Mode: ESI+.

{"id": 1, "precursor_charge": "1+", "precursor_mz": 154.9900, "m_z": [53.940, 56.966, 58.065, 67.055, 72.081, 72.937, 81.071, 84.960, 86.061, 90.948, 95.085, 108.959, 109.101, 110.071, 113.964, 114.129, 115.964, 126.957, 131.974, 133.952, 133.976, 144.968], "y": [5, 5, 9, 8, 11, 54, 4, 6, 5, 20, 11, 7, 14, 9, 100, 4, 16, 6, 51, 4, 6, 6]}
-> Reads as inorganic or metal-containing ion. tR 3.2 min.

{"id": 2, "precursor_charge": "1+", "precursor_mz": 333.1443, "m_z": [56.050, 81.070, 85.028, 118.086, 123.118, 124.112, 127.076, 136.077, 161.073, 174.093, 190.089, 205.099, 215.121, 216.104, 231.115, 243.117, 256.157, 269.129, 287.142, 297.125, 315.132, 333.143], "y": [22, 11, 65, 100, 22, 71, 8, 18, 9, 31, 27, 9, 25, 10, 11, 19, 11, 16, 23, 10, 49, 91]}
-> Ion formula probably C17H21N2O5+. Another ion of the same compound would help confirm this. tR 3.2 min.
Peaks:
56.050 C3H6N+
81.070 C6H9+
85.028 C4H5O2+
118.086 C5H12NO2+
124.112 C8H14N+
269.129 C16H17N2O2+ loss of CH2O2 + H2O
315.132 C17H19N2O4+ loss of H2O
333.143 C17H21N2O5+ (precursor)

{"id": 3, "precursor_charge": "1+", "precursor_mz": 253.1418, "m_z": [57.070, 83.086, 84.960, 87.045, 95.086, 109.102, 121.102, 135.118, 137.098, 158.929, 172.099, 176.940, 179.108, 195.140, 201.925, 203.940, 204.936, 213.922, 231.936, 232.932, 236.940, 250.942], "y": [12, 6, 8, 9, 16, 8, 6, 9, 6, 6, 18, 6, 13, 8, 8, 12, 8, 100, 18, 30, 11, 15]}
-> Ion formula probably C14H21O4+. A better scan would help confirm this. Some main peaks are unassigned, so the spectrum may be mixed. tR 3.2 min.

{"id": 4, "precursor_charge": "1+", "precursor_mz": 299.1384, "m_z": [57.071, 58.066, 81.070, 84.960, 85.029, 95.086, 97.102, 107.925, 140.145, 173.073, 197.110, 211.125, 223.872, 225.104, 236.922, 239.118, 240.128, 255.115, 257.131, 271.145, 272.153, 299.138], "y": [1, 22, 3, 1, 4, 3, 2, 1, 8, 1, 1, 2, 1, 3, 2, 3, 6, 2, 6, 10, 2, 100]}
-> Ion formula probably C17H19N2O3+. A better scan would help confirm this. tR 3.2 min.
Peaks:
57.071 C4H9+
58.066 C3H8N+
81.070 C6H9+
85.029 C4H5O2+
95.086 C7H11+
97.102 C7H13+
239.118 C15H15N2O+ loss of C2H4O2
271.145 C16H19N2O2+ loss of CO
299.138 C17H19N2O3+ (precursor)

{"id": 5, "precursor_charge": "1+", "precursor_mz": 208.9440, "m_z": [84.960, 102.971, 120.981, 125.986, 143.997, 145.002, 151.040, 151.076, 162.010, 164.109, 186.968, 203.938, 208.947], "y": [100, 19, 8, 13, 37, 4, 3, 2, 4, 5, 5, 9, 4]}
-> Reads as inorganic or metal-containing ion. tR 3.2 min.

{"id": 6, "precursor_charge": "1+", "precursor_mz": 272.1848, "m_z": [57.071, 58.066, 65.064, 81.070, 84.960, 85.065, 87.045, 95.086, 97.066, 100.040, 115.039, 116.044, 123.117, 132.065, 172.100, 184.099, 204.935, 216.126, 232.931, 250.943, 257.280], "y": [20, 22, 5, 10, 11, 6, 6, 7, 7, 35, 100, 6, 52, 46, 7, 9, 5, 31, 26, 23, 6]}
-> C14H26NO4+; most likely C14H25NO4 as [M+H]+. No structure assigned. A better scan would help confirm this. tR 3.2 min.
Possible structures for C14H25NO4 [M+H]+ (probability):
0.14 COC(=O)CCC(=O)N1C(C)(C)CC(O)CC1(C)C (in silico)
0.03 COC(=O)CCC(=O)OC1CC(C)(C)NC(C)(C)C1
0.83 none of these
Peaks:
57.071 C4H9+
58.066 C3H8N+
81.070 C6H9+
85.065 C5H9O+
87.045 C4H7O2+
95.086 C7H11+
97.066 C6H9O+
100.040 C4H6NO2+
115.039 C5H7O3+
123.117 C9H15+
132.065 C5H10NO3+

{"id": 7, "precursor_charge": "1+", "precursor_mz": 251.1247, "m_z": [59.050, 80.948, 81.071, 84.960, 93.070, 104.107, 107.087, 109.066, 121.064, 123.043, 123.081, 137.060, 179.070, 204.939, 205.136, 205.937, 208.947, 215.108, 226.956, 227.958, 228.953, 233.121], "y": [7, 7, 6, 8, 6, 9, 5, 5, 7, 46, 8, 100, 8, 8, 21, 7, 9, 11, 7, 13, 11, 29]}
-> Small ions: 123.081 C8H11O+, 104.107 C5H14NO+, 93.070 C7H9+, 81.071 C6H9+, 59.050 C3H7O+. tR 3.2 min.

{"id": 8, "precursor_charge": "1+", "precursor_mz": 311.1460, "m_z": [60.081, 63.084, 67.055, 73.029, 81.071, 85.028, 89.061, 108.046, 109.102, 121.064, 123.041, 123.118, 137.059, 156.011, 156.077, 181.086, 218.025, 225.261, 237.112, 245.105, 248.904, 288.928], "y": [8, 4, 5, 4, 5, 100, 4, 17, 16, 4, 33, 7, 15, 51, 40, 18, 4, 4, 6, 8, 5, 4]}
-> Ion formula probably C14H24NaO6+. This spectrum alone may not be enough to confirm it. tR 3.2 min.
Peaks:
67.055 C5H7+
81.071 C6H9+
85.028 C4H5O2+
89.061 C4H9O2+
121.064 C8H9O+
123.041 C5H8NaO2+
123.118 C9H15+
137.059 C8H9O2+
181.086 C10H13O3+
237.112 C13H17O4+ loss of CH7NaO2

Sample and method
Organism or sample type: Homo sapiens
Mass spectrometer: Q Exactive
Preparation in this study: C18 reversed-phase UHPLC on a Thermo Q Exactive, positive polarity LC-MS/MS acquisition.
Method: C18 RP-UHPLC, positive mode, Q Exactive
Material: blood plasma
Title: ONR HumanStudy
